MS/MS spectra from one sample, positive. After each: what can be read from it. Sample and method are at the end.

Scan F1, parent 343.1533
Mz:105.0337; rel_int:70; assignment:C7H5O+
Mz:106.0370; rel_int:6
Mz:163.0750; rel_int:100; assignment:C10H11O2+
Mz:164.0784; rel_int:12
Result: [M+H]+ of C20H22O5; best candidate, uncertain: Di(propylene glycol) dibenzoate, CC(COCC(C)OC(=O)c1ccccc1)OC(=O)c1ccccc1. Class: Benzene and substituted derivatives. (p = 0.61). Eluted at 5.6 min.
Possible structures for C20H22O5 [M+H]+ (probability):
61% Di(propylene glycol) dibenzoate, CC(COCC(C)OC(=O)c1ccccc1)OC(=O)c1ccccc1
11% 2-(2-benzoyloxypropoxy)propyl benzoate, CC(COC(=O)c1ccccc1)OCC(C)OC(=O)c1ccccc1
10% 3-(3-benzoyloxypropoxy)propyl benzoate, O=C(OCCCOCCCOC(=O)c1ccccc1)c1ccccc1
9% 2-(1-benzoyloxypropan-2-yloxy)propyl benzoate, CC(COC(=O)c1ccccc1)OC(C)COC(=O)c1ccccc1
9% none of these

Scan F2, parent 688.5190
Mz:57.0706; rel_int:43; assignment:C4H9+
Mz:71.0861; rel_int:35; assignment:C5H11+
Mz:73.0654; rel_int:9; assignment:C4H9O+
Mz:85.1016; rel_int:24; assignment:C6H13+
Mz:87.0444; rel_int:12; assignment:C4H7O2+
Mz:89.0601; rel_int:100; assignment:C4H9O2+
Mz:90.0634; rel_int:5
Mz:97.1015; rel_int:5; assignment:C7H13+
Mz:99.1173; rel_int:3
Mz:111.1171; rel_int:4
Mz:117.0911; rel_int:10; assignment:C6H13O2+
Mz:133.0858; rel_int:58; assignment:C6H13O3+
Mz:134.0894; rel_int:3
Mz:177.1119; rel_int:11; assignment:C8H17O4+
Result: [M+NH4]+ of C34H70O12; a weak lead is CCCCCCCCCCCCOCCOCCOCCOCCOCCOCCOCCOCCOCCOCCOCCO or something close to it. Class: Organooxygen compounds. (p = 0.57). Eluted at 5.6 min.
Possible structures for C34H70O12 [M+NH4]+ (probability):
57% CCCCCCCCCCCCOCCOCCOCCOCCOCCOCCOCCOCCOCCOCCOCCO
43% none of these

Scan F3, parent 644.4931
Mz:57.0706; rel_int:46; assignment:C4H9+
Mz:69.0705; rel_int:5; assignment:C5H9+
Mz:71.0861; rel_int:33; assignment:C5H11+
Mz:73.0654; rel_int:8; assignment:C4H9O+
Mz:85.1016; rel_int:25; assignment:C6H13+
Mz:87.0445; rel_int:11; assignment:C4H7O2+
Mz:89.0601; rel_int:100; assignment:C4H9O2+
Mz:90.0634; rel_int:4
Mz:97.1015; rel_int:5; assignment:C7H13+
Mz:99.1171; rel_int:3
Mz:111.1168; rel_int:4; assignment:C8H15+
Mz:117.0911; rel_int:8; assignment:C6H13O2+
Mz:133.0858; rel_int:57; assignment:C6H13O3+
Mz:177.1119; rel_int:15; assignment:C8H17O4+
Result: [M+NH4]+ of C32H66O11; a weak lead is CCCCCCCCCCCCOCCOCCOCCOCCOCCOCCOCCOCCOCCOCCO or something close to it. Class: Organooxygen compounds. (p = 0.54). Eluted at 5.6 min.
Possible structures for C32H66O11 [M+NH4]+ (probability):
54% CCCCCCCCCCCCOCCOCCOCCOCCOCCOCCOCCOCCOCCOCCO
46% none of these

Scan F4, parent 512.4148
Mz:57.0706; rel_int:45; assignment:C4H9+
Mz:69.0704; rel_int:6; assignment:C5H9+
Mz:71.0861; rel_int:42; assignment:C5H11+
Mz:73.0653; rel_int:5; assignment:C4H9O+
Mz:85.1016; rel_int:27; assignment:C6H13+
Mz:87.0444; rel_int:7; assignment:C4H7O2+
Mz:89.0601; rel_int:100; assignment:C4H9O2+
Mz:97.1015; rel_int:7; assignment:C7H13+
Mz:111.1170; rel_int:5; assignment:C8H15+
Mz:117.0911; rel_int:4; assignment:C6H13O2+
Mz:133.0858; rel_int:58; assignment:C6H13O3+
Mz:177.1118; rel_int:16; assignment:C8H17O4+
Mz:327.2005; rel_int:6
Mz:340.2921; rel_int:7
Result: [M+NH4]+ of C26H54O8; a weak lead is Dodecylheptaglycol, CCCCCCCCCCCCOCCOCCOCCOCCOCCOCCOCCO or something close to it. Class: Organooxygen compounds. (p = 0.54). Eluted at 5.7 min.
Possible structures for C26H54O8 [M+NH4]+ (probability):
54% Dodecylheptaglycol, CCCCCCCCCCCCOCCOCCOCCOCCOCCOCCOCCO
46% none of these

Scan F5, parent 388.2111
Mz:55.9172; rel_int:2
Mz:57.0706; rel_int:5; assignment:C4H9+
Mz:74.0970; rel_int:5
Mz:89.0602; rel_int:7
Mz:90.9770; rel_int:5
Mz:105.0337; rel_int:22; assignment:C7H5O+
Mz:163.0751; rel_int:100; assignment:C10H11O2+
Mz:164.0784; rel_int:13
Mz:176.0630; rel_int:3
Mz:286.7553; rel_int:3
Mz:307.0273; rel_int:3
Mz:324.2292; rel_int:3
Mz:337.7009; rel_int:3
Result: Ion formula probably C22H30NO5+. (p = 0.90). Eluted at 5.7 min.

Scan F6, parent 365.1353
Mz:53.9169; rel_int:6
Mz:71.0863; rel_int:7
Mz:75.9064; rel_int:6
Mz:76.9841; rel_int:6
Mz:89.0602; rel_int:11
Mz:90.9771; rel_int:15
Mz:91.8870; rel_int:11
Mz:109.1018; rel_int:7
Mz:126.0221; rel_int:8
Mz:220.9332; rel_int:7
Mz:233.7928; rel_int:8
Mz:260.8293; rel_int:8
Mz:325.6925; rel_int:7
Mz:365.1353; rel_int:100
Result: Ion formula probably C20H22NaO5+. This ion alone may not settle the call. Eluted at 5.7 min.

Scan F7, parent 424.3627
Mz:57.0706; rel_int:57; assignment:C4H9+
Mz:69.0705; rel_int:8; assignment:C5H9+
Mz:71.0861; rel_int:49; assignment:C5H11+
Mz:85.0290; rel_int:6; assignment:C4H5O2+
Mz:85.1016; rel_int:39; assignment:C6H13+
Mz:89.0601; rel_int:100
Mz:97.1014; rel_int:6; assignment:C7H13+
Mz:99.1171; rel_int:5; assignment:C7H15+
Mz:111.1170; rel_int:6; assignment:C8H15+
Mz:133.0858; rel_int:69
Mz:177.1118; rel_int:11
Mz:239.1484; rel_int:31; assignment:C10H23O6+
Mz:407.3358; rel_int:16
Mz:408.3400; rel_int:8
Result: [M+NH4]+ of C22H46O6; a weak lead is Laureth-5, CCCCCCCCCCCCOCCOCCOCCOCCOCCO or something close to it. Class: Organooxygen compounds. (p = 0.68). Eluted at 5.7 min.
Possible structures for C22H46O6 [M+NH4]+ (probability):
68% Laureth-5, CCCCCCCCCCCCOCCOCCOCCOCCOCCO
7% CCCCCC(C)CCCCCOCCOCCOCCOCCOCCO
6% CCCCCCCCC(C)CCOCCOCCOCCOCCOCCO
3% CCCCCCC(C)CCCCOCCOCCOCCOCCOCCO
16% none of these

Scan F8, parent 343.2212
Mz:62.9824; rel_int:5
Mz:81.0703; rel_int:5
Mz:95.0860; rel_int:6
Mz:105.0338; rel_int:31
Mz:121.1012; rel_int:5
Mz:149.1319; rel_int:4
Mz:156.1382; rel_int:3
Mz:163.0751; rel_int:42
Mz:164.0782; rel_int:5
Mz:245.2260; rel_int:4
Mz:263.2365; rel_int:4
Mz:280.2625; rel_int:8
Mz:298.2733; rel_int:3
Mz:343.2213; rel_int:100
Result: By mass alone: 156.1382 C9H18NO+, 121.1012 C9H13+, 95.0860 C7H11+, 81.0703 C6H9+. Eluted at 5.7 min.

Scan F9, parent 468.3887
Mz:57.0706; rel_int:53; assignment:C4H9+
Mz:69.0704; rel_int:4; assignment:C5H9+
Mz:71.0861; rel_int:41; assignment:C5H11+
Mz:73.0654; rel_int:4
Mz:85.1016; rel_int:29; assignment:C6H13+
Mz:87.0445; rel_int:6; assignment:C4H7O2+
Mz:89.0601; rel_int:100
Mz:97.1015; rel_int:4; assignment:C7H13+
Mz:99.1171; rel_int:4
Mz:111.1170; rel_int:4; assignment:C8H15+
Mz:133.0858; rel_int:59
Mz:177.1118; rel_int:15
Mz:283.1746; rel_int:11; assignment:C12H27O7+
Mz:451.3619; rel_int:7
Result: [M+NH4]+ of C24H50O7; a weak lead is Hexaethylene glycol monododecyl ether, CCCCCCCCCCCCOCCOCCOCCOCCOCCOCCO or something close to it. Class: Organooxygen compounds. (p = 0.57). Eluted at 5.7 min.
Possible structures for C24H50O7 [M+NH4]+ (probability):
57% Hexaethylene glycol monododecyl ether, CCCCCCCCCCCCOCCOCCOCCOCCOCCOCCO
43% none of these

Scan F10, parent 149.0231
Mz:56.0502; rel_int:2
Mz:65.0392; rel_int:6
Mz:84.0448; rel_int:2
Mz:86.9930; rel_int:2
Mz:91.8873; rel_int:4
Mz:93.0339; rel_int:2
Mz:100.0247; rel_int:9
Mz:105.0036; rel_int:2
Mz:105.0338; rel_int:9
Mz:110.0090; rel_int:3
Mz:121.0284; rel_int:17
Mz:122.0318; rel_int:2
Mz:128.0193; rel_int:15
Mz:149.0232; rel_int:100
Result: Composition C8H5O3+; not identified further. Eluted at 5.8 min.

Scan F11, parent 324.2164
Mz:57.0707; rel_int:20; assignment:C4H9+
Mz:67.0548; rel_int:6; assignment:C5H7+
Mz:69.0705; rel_int:6; assignment:C5H9+
Mz:81.0705; rel_int:7; assignment:C6H9+
Mz:83.0861; rel_int:12; assignment:C6H11+
Mz:97.1015; rel_int:9; assignment:C7H13+
Mz:109.1015; rel_int:6; assignment:C8H13+
Mz:138.1189; rel_int:5
Mz:149.0231; rel_int:100; assignment:C8H5O3+
Mz:150.0269; rel_int:8
Mz:153.1144; rel_int:6
Mz:189.9227; rel_int:6
Mz:267.2843; rel_int:6
Mz:282.3162; rel_int:6
Result: C18H30NO4+; most likely C18H26O4 as [M+NH4]+. No structure assigned. Class: Benzene and substituted derivatives. (p = 0.73). Eluted at 5.8 min.

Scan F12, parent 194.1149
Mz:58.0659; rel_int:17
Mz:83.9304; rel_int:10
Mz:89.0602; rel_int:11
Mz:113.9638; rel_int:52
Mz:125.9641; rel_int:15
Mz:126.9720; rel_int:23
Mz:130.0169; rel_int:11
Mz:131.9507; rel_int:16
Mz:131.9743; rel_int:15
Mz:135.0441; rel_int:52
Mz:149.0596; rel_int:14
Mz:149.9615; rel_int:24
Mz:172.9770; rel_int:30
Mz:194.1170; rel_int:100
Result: Likely inorganic or metal-containing ion. This scan alone may not settle the call. (p = 0.77). Eluted at 5.8 min.

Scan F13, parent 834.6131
Mz:57.0706; rel_int:43; assignment:C4H9+
Mz:69.0705; rel_int:6; assignment:C5H9+
Mz:71.0861; rel_int:39; assignment:C5H11+
Mz:73.0654; rel_int:9; assignment:C4H9O+
Mz:85.1016; rel_int:23; assignment:C6H13+
Mz:87.0445; rel_int:19; assignment:C4H7O2+
Mz:89.0601; rel_int:100; assignment:C4H9O2+
Mz:90.0635; rel_int:4
Mz:111.1170; rel_int:4
Mz:117.0911; rel_int:10; assignment:C6H13O2+
Mz:131.0703; rel_int:4; assignment:C6H11O3+
Mz:133.0858; rel_int:56; assignment:C6H13O3+
Mz:134.0890; rel_int:3
Mz:177.1119; rel_int:11; assignment:C8H17O4+
Result: C41H88NO15+; most likely C41H84O15 as [M+NH4]+. No structure assigned. Class: Organooxygen compounds. (p = 0.83). Eluted at 5.8 min.
Possible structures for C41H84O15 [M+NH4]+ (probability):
28% CCCCCCCCCCCCCOCCOCCOCCOCCOCCOCCOCCOCCOCCOCCOCCOCCOCCOCCO
6% CC(C)CCCCCCCCCCOCCOCCOCCOCCOCCOCCOCCOCCOCCOCCOCCOCCOCCOCCO
66% none of these

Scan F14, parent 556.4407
Mz:57.0706; rel_int:35; assignment:C4H9+
Mz:71.0861; rel_int:31; assignment:C5H11+
Mz:73.0290; rel_int:5; assignment:C3H5O2+
Mz:73.0654; rel_int:7; assignment:C4H9O+
Mz:80.0549; rel_int:6
Mz:85.1016; rel_int:19; assignment:C6H13+
Mz:87.0445; rel_int:11; assignment:C4H7O2+
Mz:89.0601; rel_int:100; assignment:C4H9O2+
Mz:102.0678; rel_int:3
Mz:117.0911; rel_int:6; assignment:C6H13O2+
Mz:124.0805; rel_int:4
Mz:133.0858; rel_int:58; assignment:C6H13O3+
Mz:177.1119; rel_int:16; assignment:C8H17O4+
Mz:221.1378; rel_int:4
Result: [M+NH4]+ of C28H58O9; probably Octaethylene glycol monododecyl ether, CCCCCCCCCCCCOCCOCCOCCOCCOCCOCCOCCOCCO or a near isomer. Class: Organooxygen compounds. (p = 0.74). Eluted at 5.8 min.
Possible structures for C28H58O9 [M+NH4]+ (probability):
74% Octaethylene glycol monododecyl ether, CCCCCCCCCCCCOCCOCCOCCOCCOCCOCCOCCOCCO
26% none of these

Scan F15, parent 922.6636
Mz:57.0706; rel_int:43; assignment:C4H9+
Mz:69.0705; rel_int:4
Mz:71.0861; rel_int:34; assignment:C5H11+
Mz:73.0654; rel_int:11; assignment:C4H9O+
Mz:85.1016; rel_int:28; assignment:C6H13+
Mz:87.0444; rel_int:24; assignment:C4H7O2+
Mz:89.0601; rel_int:100; assignment:C4H9O2+
Mz:90.0635; rel_int:6
Mz:117.0912; rel_int:10; assignment:C6H13O2+
Mz:131.0706; rel_int:4; assignment:C6H11O3+
Mz:133.0859; rel_int:49; assignment:C6H13O3+
Mz:177.1116; rel_int:13; assignment:C8H17O4+
Mz:313.3814; rel_int:3
Mz:501.0034; rel_int:3
Result: [M+NH4]+ of C45H92O17; a weak lead is CCCCCCCCCCCCCOCCOCCOCCOCCOCCOCCOCCOCCOCCOCCOCCOCCOCCOCCOCCOCCO or something close to it. (p = 0.51). Eluted at 5.8 min.
Possible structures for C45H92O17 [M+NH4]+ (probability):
33% CCCCCCCCCCCCCOCCOCCOCCOCCOCCOCCOCCOCCOCCOCCOCCOCCOCCOCCOCCOCCO
9% CC(C)CCCCCCCCCCOCCOCCOCCOCCOCCOCCOCCOCCOCCOCCOCCOCCOCCOCCOCCOCCO
58% none of these

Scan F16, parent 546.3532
Mz:57.0706; rel_int:18; assignment:C4H9+
Mz:71.0861; rel_int:37; assignment:C5H11+
Mz:85.1016; rel_int:26; assignment:C6H13+
Mz:86.0969; rel_int:9; assignment:C5H12N+
Mz:87.0446; rel_int:11; assignment:C4H7O2+
Mz:89.0601; rel_int:100
Mz:104.1072; rel_int:53; assignment:C5H14NO+
Mz:121.0649; rel_int:36; assignment:C8H9O+
Mz:133.0858; rel_int:54
Mz:147.0803; rel_int:9; assignment:C10H11O+
Mz:165.0907; rel_int:17; assignment:C10H13O2+
Mz:177.1120; rel_int:12
Mz:247.2057; rel_int:20; assignment:C17H27O+
Mz:291.2311; rel_int:21
Result: A weak lead: LPC 18:0, C26H54NO7P, [M+Na]+. (p = 0.61). Eluted at 5.8 min.

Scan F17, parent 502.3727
Mz:57.0707; rel_int:20; assignment:C4H9+
Mz:71.0862; rel_int:42; assignment:C5H11+
Mz:85.1016; rel_int:24; assignment:C6H13+
Mz:87.0446; rel_int:12; assignment:C4H7O2+
Mz:89.0601; rel_int:100
Mz:121.0648; rel_int:47; assignment:C8H9O+
Mz:133.0859; rel_int:65
Mz:147.0804; rel_int:12; assignment:C10H11O+
Mz:165.0907; rel_int:31; assignment:C10H13O2+
Mz:177.1120; rel_int:7
Mz:209.1171; rel_int:8; assignment:C12H17O3+
Mz:247.2056; rel_int:18; assignment:C17H27O+
Mz:291.2315; rel_int:19
Mz:359.2064; rel_int:14; assignment:C18H31O7+
Result: [M+NH4]+ of C27H48O7; a weak lead is CCCCCCCCCc1ccc(OCCOCCOCCOCCOCCOCCO)cc1 or something close to it. Class: Benzene and substituted derivatives. (p = 0.51). Eluted at 5.9 min.
Possible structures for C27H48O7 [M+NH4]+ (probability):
21% CCCCCCC(C)(C)c1ccc(OCCOCCOCCOCCOCCOCCO)cc1
14% CCCCCCCCCc1ccc(OCCOCCOCCOCCOCCOCCO)cc1
65% none of these

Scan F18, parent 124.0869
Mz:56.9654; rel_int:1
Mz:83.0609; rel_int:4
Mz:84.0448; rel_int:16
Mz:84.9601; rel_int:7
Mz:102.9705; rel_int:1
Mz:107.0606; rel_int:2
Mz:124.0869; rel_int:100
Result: Ion formula probably C6H10N3+. Eluted at 5.9 min.

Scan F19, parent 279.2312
Mz:55.0186; rel_int:30; assignment:C3H3O+
Mz:57.0706; rel_int:35; assignment:C4H9+
Mz:67.0549; rel_int:48; assignment:C5H7+
Mz:69.0705; rel_int:69; assignment:C5H9+
Mz:81.0704; rel_int:79; assignment:C6H9+
Mz:83.0860; rel_int:43; assignment:C6H11+
Mz:93.0702; rel_int:43; assignment:C7H9+
Mz:95.0859; rel_int:75; assignment:C7H11+
Mz:107.0858; rel_int:37; assignment:C8H11+
Mz:109.1014; rel_int:49; assignment:C8H13+
Mz:121.1011; rel_int:35; assignment:C9H13+
Mz:135.1168; rel_int:47; assignment:C10H15+
Mz:149.0231; rel_int:100
Mz:153.1272; rel_int:53; assignment:C10H17O+
Result: Composition C18H31O2+; not identified further. Class: Fatty Acyls. (p = 1.00). Eluted at 5.9 min.

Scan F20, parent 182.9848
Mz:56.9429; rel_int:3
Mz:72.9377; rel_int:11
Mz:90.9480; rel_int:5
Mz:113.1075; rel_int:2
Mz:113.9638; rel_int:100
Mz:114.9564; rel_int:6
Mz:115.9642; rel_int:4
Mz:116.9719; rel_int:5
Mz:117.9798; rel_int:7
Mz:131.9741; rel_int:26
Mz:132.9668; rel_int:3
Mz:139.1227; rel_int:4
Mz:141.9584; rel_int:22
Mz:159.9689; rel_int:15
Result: Likely inorganic or metal-containing ion. (p = 0.80). Eluted at 5.9 min.

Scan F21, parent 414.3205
Mz:57.0706; rel_int:18; assignment:C4H9+
Mz:71.0861; rel_int:46; assignment:C5H11+
Mz:85.1016; rel_int:20; assignment:C6H13+
Mz:89.0601; rel_int:52
Mz:90.9770; rel_int:17
Mz:91.8873; rel_int:9
Mz:119.0855; rel_int:28; assignment:C9H11+
Mz:121.0648; rel_int:68; assignment:C8H9O+
Mz:122.0683; rel_int:12
Mz:133.0859; rel_int:25
Mz:165.0908; rel_int:42; assignment:C10H13O2+
Mz:209.1171; rel_int:13; assignment:C12H17O3+
Mz:271.1534; rel_int:100; assignment:C14H23O5+
Mz:272.1569; rel_int:19
Result: [M+NH4]+ of C23H40O5; a weak lead is nonoxynol 4, CCCCCCCCCc1ccc(OCCOCCOCCOCCO)cc1 or something close to it. (p = 0.51). Eluted at 5.9 min.
Possible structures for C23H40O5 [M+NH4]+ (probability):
30% CCCCCCC(C)(C)c1ccc(OCCOCCOCCOCCO)cc1
19% nonoxynol 4, CCCCCCCCCc1ccc(OCCOCCOCCOCCO)cc1
51% none of these

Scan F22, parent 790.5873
Mz:57.0706; rel_int:41; assignment:C4H9+
Mz:69.0705; rel_int:4
Mz:71.0861; rel_int:33; assignment:C5H11+
Mz:73.0654; rel_int:9; assignment:C4H9O+
Mz:83.0860; rel_int:3
Mz:85.1016; rel_int:20; assignment:C6H13+
Mz:87.0445; rel_int:14; assignment:C4H7O2+
Mz:89.0601; rel_int:100; assignment:C4H9O2+
Mz:90.0635; rel_int:4
Mz:117.0911; rel_int:9; assignment:C6H13O2+
Mz:131.0703; rel_int:5; assignment:C6H11O3+
Mz:133.0858; rel_int:56; assignment:C6H13O3+
Mz:177.1119; rel_int:12; assignment:C8H17O4+
Mz:184.0730; rel_int:5
Result: C39H84NO14+; most likely C39H80O14 as [M+NH4]+. No structure assigned. Class: Organooxygen compounds. (p = 0.90). Eluted at 5.9 min.
Possible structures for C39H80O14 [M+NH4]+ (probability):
26% CCCCCCCCCCCCCOCCOCCOCCOCCOCCOCCOCCOCCOCCOCCOCCOCCOCCO
5% CC(C)CCCCCCCCCCOCCOCCOCCOCCOCCOCCOCCOCCOCCOCCOCCOCCOCCO
69% none of these

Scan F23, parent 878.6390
Mz:57.0706; rel_int:35; assignment:C4H9+
Mz:69.0706; rel_int:4
Mz:71.0861; rel_int:32; assignment:C5H11+
Mz:73.0654; rel_int:11; assignment:C4H9O+
Mz:85.1016; rel_int:24; assignment:C6H13+
Mz:87.0445; rel_int:14; assignment:C4H7O2+
Mz:89.0601; rel_int:100; assignment:C4H9O2+
Mz:90.0636; rel_int:4
Mz:111.1171; rel_int:3
Mz:117.0912; rel_int:9; assignment:C6H13O2+
Mz:131.0706; rel_int:3
Mz:133.0859; rel_int:52; assignment:C6H13O3+
Mz:134.0891; rel_int:4
Mz:177.1119; rel_int:12; assignment:C8H17O4+
Result: [M+NH4]+ of C43H88O16; a weak lead is CCCCCCCCCCCCCOCCOCCOCCOCCOCCOCCOCCOCCOCCOCCOCCOCCOCCOCCOCCO or something close to it. Class: Organooxygen compounds. (p = 0.51). Eluted at 5.9 min.
Possible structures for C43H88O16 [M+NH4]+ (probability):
28% CCCCCCCCCCCCCOCCOCCOCCOCCOCCOCCOCCOCCOCCOCCOCCOCCOCCOCCOCCO
7% CC(C)CCCCCCCCCCOCCOCCOCCOCCOCCOCCOCCOCCOCCOCCOCCOCCOCCOCCOCCO
65% none of these

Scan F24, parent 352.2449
Mz:57.0707; rel_int:7; assignment:C4H9+
Mz:80.9483; rel_int:25
Mz:81.0190; rel_int:100; assignment:CH5O4+
Mz:90.9771; rel_int:24
Mz:94.0267; rel_int:23; assignment:C3H5NNaO+
Mz:108.0423; rel_int:8; assignment:C4H7NNaO+
Mz:122.0579; rel_int:6; assignment:C5H9NNaO+
Mz:136.0734; rel_int:9; assignment:C6H11NNaO+
Mz:150.0885; rel_int:21; assignment:C7H13NNaO+
Mz:165.1123; rel_int:16; assignment:C7H17O4+
Mz:180.0995; rel_int:8; assignment:C8H15NNaO2+
Mz:194.1149; rel_int:77; assignment:C9H17NNaO2+
Mz:195.1187; rel_int:11
Mz:210.1098; rel_int:18; assignment:C9H17NNaO3+
Result: C18H35NNaO4+; most likely C18H35NO4 as [M+Na]+. No structure assigned. (p = 0.76). Eluted at 5.9 min.
Possible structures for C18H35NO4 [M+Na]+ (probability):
18% CCCCCCCCC1OOC(CCCCCCCC(N)=O)O1 (in silico)
82% none of these

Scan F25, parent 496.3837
Mz:57.0706; rel_int:33; assignment:C4H9+
Mz:59.0498; rel_int:15; assignment:C3H7O+
Mz:71.0861; rel_int:45; assignment:C5H11+
Mz:85.1016; rel_int:26; assignment:C6H13+
Mz:87.0445; rel_int:21; assignment:C4H7O2+
Mz:89.0601; rel_int:36; assignment:C4H9O2+
Mz:103.0392; rel_int:100; assignment:C4H7O3+
Mz:103.0756; rel_int:19; assignment:C5H11O2+
Mz:131.0701; rel_int:8; assignment:C6H11O3+
Mz:133.0860; rel_int:25; assignment:C6H13O3+
Mz:147.0650; rel_int:12; assignment:C6H11O4+
Mz:147.1013; rel_int:15; assignment:C7H15O3+
Mz:177.1119; rel_int:8; assignment:C8H17O4+
Mz:297.1531; rel_int:9
Result: [M+NH4]+ of C25H50O8; a weak lead is CCCCCCCCCCCCCOCCOCCOCCOCCOCCOCC(=O)O or something close to it. Class: Carboxylic acids and derivatives. (p = 0.58). Eluted at 6.0 min.
Possible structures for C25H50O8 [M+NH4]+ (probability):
58% CCCCCCCCCCCCCOCCOCCOCCOCCOCCOCC(=O)O
42% none of these

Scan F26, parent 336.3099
Mz:57.0706; rel_int:3
Mz:71.0862; rel_int:3
Mz:80.9483; rel_int:4
Mz:89.0601; rel_int:85
Mz:90.0634; rel_int:6
Mz:90.9771; rel_int:3
Mz:91.8879; rel_int:3
Mz:107.0706; rel_int:4
Mz:133.0858; rel_int:12
Mz:151.0963; rel_int:100; assignment:C6H15O4+
Mz:152.0997; rel_int:5
Result: [M+NH4]+ of C18H38O4; probably Triethylene Glycol Monododecyl Ether, CCCCCCCCCCCCOCCOCCOCCO or a near isomer. Class: Organooxygen compounds. (p = 0.78). Eluted at 6.0 min.
Possible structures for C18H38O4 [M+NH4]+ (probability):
78% Triethylene Glycol Monododecyl Ether, CCCCCCCCCCCCOCCOCCOCCO
5% 2-[2-(2-dodecan-2-yloxyethoxy)ethoxy]ethanol, CCCCCCCCCCC(C)OCCOCCOCCO
4% 2-[2-(2-dodecan-3-yloxyethoxy)ethoxy]ethanol, CCCCCCCCCC(CC)OCCOCCOCCO
13% none of these

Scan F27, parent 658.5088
Mz:57.0706; rel_int:39; assignment:C4H9+
Mz:69.0705; rel_int:4
Mz:71.0861; rel_int:35; assignment:C5H11+
Mz:73.0654; rel_int:6; assignment:C4H9O+
Mz:85.1016; rel_int:22; assignment:C6H13+
Mz:87.0445; rel_int:9; assignment:C4H7O2+
Mz:89.0601; rel_int:100; assignment:C4H9O2+
Mz:90.0635; rel_int:5
Mz:97.1014; rel_int:3
Mz:117.0911; rel_int:7; assignment:C6H13O2+
Mz:131.0702; rel_int:3
Mz:133.0858; rel_int:54; assignment:C6H13O3+
Mz:134.0890; rel_int:4
Mz:177.1119; rel_int:13; assignment:C8H17O4+
Result: [M+NH4]+ of C33H68O11; a weak lead is C13-Alcohol-10-ethoxylate, CCCCCCCCCCCCCOCCOCCOCCOCCOCCOCCOCCOCCOCCOCCO or something close to it. Class: Organooxygen compounds. (p = 0.53). Eluted at 6.0 min.
Possible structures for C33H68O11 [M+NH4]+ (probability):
38% C13-Alcohol-10-ethoxylate, CCCCCCCCCCCCCOCCOCCOCCOCCOCCOCCOCCOCCOCCOCCO
4% CC(C)CCCCCCCCCCOCCOCCOCCOCCOCCOCCOCCOCCOCCOCCO
58% none of these

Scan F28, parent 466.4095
Mz:57.0706; rel_int:36; assignment:C4H9+
Mz:71.0861; rel_int:32; assignment:C5H11+
Mz:73.0654; rel_int:5; assignment:C4H9O+
Mz:85.1016; rel_int:21; assignment:C6H13+
Mz:89.0601; rel_int:100
Mz:111.1169; rel_int:4
Mz:133.0858; rel_int:58
Mz:134.0893; rel_int:4
Mz:177.1118; rel_int:11
Mz:239.1486; rel_int:18; assignment:C10H23O6+
Mz:283.1748; rel_int:9
Mz:421.3511; rel_int:11
Mz:451.3629; rel_int:6
Mz:466.4078; rel_int:5; assignment:C25H56NO6+ (precursor)
Result: [M+NH4]+ of C25H52O6; a weak lead is CCCCCCCCCCCCCCCOCCOCCOCCOCCOCCO or something close to it. Class: Organooxygen compounds. (p = 0.56). Eluted at 6.0 min.
Possible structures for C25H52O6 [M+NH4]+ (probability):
56% CCCCCCCCCCCCCCCOCCOCCOCCOCCOCCO
44% none of these

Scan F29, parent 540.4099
Mz:57.0706; rel_int:27; assignment:C4H9+
Mz:59.0499; rel_int:11; assignment:C3H7O+
Mz:71.0861; rel_int:38; assignment:C5H11+
Mz:85.1016; rel_int:21; assignment:C6H13+
Mz:87.0445; rel_int:15; assignment:C4H7O2+
Mz:89.0601; rel_int:36; assignment:C4H9O2+
Mz:91.8877; rel_int:8
Mz:103.0393; rel_int:100; assignment:C4H7O3+
Mz:103.0756; rel_int:20; assignment:C5H11O2+
Mz:104.0423; rel_int:6
Mz:133.0858; rel_int:15; assignment:C6H13O3+
Mz:147.0651; rel_int:7; assignment:C6H11O4+
Mz:177.1119; rel_int:7; assignment:C8H17O4+
Mz:350.1362; rel_int:5
Result: [M+NH4]+ of C27H54O9; a weak lead is CCCCCCCCCCCCCOCCOCCOCCOCCOCCOCCOCC(=O)O or something close to it. Class: Carboxylic acids and derivatives. (p = 0.64). Eluted at 6.0 min.
Possible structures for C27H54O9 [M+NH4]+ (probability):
64% CCCCCCCCCCCCCOCCOCCOCCOCCOCCOCCOCC(=O)O
36% none of these

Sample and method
Source: Homo sapiens
Mass spectrometer: Q Exactive
Study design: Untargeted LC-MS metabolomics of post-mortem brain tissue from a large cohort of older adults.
Sample: material: brain tissue
Project: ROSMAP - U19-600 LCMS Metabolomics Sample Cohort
